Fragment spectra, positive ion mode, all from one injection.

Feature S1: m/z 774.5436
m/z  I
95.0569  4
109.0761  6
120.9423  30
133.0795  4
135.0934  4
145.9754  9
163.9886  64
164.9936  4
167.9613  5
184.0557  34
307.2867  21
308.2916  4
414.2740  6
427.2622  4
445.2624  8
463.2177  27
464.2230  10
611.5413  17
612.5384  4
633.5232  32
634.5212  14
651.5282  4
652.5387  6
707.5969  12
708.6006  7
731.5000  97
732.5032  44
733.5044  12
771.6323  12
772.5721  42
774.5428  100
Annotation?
Precursor loses C2H8NO4P to 633.5232. Small ions: 109.0761 C6H9N2+. Observed at 12.1 min.

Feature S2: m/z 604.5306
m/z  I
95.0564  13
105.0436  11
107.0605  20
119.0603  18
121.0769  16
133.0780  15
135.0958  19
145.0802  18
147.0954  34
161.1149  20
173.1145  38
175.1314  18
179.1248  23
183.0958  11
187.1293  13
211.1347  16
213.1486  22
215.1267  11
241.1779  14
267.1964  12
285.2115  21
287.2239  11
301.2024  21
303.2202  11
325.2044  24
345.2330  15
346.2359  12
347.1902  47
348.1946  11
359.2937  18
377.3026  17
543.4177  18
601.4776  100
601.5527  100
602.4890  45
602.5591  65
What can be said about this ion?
Small ions: 119.0603 C7H7N2+, 107.0605 C6H7N2+. Observed at 10.5 min.

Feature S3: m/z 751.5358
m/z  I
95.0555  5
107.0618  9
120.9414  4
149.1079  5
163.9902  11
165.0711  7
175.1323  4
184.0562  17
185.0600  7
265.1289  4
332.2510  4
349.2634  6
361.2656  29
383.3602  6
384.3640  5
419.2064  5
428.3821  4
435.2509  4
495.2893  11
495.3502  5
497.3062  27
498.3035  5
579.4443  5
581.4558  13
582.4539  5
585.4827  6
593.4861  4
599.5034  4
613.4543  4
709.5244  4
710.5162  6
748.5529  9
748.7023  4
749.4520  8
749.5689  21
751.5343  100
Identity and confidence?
Precursor loses C2H2O to 709.5244. Small ions: 149.1079 C9H13N2+. Observed at 10.3 min.

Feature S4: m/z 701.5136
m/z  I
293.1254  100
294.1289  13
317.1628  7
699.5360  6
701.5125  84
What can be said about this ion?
Candidate ion formulas, none certain: C38H73N2O7S+ 0.13. Observed at 12.1 min.

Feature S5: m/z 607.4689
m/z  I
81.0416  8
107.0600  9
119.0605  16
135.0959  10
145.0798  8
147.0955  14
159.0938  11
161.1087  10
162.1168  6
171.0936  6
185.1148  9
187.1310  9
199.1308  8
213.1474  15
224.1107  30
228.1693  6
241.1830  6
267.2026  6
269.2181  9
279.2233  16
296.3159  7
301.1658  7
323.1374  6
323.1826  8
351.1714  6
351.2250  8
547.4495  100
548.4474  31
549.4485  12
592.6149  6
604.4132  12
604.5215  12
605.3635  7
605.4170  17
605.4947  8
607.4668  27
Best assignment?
Small ions: 119.0605 C7H7N2+, 107.0600 C6H7N2+. Observed at 11.5 min.

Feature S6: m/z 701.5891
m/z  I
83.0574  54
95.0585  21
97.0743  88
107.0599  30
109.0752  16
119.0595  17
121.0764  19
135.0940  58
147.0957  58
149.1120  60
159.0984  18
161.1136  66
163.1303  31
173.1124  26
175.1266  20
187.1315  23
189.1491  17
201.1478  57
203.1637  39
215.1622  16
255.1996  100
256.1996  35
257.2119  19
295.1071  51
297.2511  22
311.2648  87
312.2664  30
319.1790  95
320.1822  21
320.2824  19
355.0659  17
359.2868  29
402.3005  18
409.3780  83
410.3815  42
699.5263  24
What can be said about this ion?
Small ions: 121.0764 C7H9N2+, 107.0599 C6H7N2+. Observed at 10.6 min.

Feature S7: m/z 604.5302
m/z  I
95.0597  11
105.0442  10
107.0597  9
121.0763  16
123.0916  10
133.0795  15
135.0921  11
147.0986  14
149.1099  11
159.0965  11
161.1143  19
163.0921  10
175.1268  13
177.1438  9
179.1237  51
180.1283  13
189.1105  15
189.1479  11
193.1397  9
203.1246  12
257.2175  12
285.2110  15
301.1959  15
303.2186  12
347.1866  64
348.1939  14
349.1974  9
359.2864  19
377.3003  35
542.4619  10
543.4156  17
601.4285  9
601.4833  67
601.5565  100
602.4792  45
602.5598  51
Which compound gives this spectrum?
Small ions: 135.0921 C8H11N2+, 123.0916 C7H11N2+, 121.0763 C7H9N2+, 105.0442 C6H5N2+. Observed at 10.6 min.

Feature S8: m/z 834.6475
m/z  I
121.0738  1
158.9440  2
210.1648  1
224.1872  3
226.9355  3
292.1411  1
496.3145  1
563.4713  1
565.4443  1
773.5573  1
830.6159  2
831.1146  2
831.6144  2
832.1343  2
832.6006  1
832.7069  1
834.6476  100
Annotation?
Ion formula probably C47H89NNaO9+. Another ion of the same compound would help confirm this. Observed at 11.2 min.

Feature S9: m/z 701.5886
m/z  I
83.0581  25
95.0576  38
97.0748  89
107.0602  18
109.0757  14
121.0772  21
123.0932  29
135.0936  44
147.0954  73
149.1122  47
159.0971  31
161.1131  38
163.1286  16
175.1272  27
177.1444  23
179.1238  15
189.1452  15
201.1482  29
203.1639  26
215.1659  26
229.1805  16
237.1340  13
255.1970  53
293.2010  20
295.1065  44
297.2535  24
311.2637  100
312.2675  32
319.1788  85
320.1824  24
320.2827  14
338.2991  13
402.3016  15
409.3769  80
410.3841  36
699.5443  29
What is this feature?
Small ions: 109.0757 C6H9N2+, 107.0602 C6H7N2+. Observed at 10.7 min.

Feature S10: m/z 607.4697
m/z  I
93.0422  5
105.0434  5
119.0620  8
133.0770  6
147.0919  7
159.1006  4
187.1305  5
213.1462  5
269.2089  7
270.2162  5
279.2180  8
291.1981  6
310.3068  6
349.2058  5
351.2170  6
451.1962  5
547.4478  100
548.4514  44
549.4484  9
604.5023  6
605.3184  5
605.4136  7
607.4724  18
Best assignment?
Precursor loses C2H4O2 to 547.4478. Small ions: 147.0919 C9H11N2+. Observed at 11.5 min.

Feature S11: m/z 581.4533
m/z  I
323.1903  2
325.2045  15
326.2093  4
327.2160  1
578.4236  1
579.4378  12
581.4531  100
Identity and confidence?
Candidate ion formulas, none certain: C33H61N2O6+ 0.46. Observed at 10.5 min.

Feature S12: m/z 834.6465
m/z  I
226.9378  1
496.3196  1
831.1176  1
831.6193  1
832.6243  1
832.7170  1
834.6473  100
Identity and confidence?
Ion formula probably C47H89NNaO9+. Another ion of the same compound would help confirm this. Observed at 11.2 min.

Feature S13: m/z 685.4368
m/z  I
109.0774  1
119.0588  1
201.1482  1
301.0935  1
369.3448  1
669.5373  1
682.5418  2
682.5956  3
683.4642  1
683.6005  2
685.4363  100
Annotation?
Ion formula probably C42H63NaO4P+. Another ion of the same compound would help confirm this. Observed at 11.0 min.

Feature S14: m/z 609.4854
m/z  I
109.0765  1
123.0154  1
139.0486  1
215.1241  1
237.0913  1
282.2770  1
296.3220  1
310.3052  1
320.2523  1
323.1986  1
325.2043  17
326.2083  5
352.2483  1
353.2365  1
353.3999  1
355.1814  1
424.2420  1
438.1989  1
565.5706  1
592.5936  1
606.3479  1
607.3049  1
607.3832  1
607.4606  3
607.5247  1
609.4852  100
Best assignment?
Small ions: 109.0765 C6H9N2+. Candidate ion formulas, none certain: C35H65N2O6+ 0.08. Observed at 11.1 min.

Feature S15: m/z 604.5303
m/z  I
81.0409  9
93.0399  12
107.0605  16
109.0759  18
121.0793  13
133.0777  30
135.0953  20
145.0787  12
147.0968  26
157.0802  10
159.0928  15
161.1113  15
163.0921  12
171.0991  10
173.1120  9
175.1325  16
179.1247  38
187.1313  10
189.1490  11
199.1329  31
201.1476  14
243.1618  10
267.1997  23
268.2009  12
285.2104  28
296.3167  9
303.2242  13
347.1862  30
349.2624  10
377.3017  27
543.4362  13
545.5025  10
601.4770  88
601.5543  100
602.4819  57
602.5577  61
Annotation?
Small ions: 109.0759 C6H9N2+, 107.0605 C6H7N2+. Observed at 10.5 min.

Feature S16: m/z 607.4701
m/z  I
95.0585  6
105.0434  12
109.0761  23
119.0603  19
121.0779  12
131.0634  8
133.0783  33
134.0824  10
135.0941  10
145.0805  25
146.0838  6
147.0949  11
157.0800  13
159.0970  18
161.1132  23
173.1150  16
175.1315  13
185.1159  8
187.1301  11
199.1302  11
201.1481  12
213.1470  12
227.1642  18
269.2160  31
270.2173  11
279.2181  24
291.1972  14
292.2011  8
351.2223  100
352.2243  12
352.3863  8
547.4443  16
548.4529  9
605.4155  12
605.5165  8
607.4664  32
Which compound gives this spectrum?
Small ions: 119.0603 C7H7N2+, 109.0761 C6H9N2+. Observed at 11.7 min.

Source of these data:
Sample origin: Sarcophyton glaucum
Acquired on: maXis
Preparation in this study: Dried coral extracted with dichloromethane-methanol (1:1); reverse-phase C18 LC, ESI positive mode on a Bruker maXis QTOF.
Material: soft coral, dried
Method: C18 reverse phase, ESI positive, maXis
Extract: dichloromethane-methanol (1:1)
Setting: marine, 5-30 m depth
Project: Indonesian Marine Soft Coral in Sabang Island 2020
